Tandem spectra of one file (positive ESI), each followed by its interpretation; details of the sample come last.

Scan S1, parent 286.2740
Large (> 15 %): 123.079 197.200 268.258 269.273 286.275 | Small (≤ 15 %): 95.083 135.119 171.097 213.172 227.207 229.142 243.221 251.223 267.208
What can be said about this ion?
Best ion formula, uncertain: C17H36NO2+. Some main peaks are unassigned, so the spectrum may be mixed. Observed at 5.3 min.

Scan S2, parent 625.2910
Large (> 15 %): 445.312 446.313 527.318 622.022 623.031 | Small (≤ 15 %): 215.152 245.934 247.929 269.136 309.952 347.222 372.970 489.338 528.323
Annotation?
Best ion formula, uncertain: C29H42N6NaO8+. The call may need more than this one scan. Some main peaks are unassigned, so the spectrum may be mixed. Observed at 5.3 min.

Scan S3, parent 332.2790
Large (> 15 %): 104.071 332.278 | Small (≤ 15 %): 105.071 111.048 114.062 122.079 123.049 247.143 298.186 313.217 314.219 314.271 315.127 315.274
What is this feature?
Best ion formula, uncertain: C18H38NO4+. A better scan would help confirm this. Estimated probability 0.78. Observed at 5.4 min.
Peak assignments: 332.278 C18H38NO4+ (precursor); 104.071 C4H10NO2+

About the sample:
Organism: Homo sapiens
Acquired on: maXis
Preparation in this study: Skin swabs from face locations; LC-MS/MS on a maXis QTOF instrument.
Sample: treatment: Colgate facial cleanser; time: day 1, 8 hours after first use; material: facial skin swab
Dataset: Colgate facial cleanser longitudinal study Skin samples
Tags: Facial cleanser, skin, temporal
Accession: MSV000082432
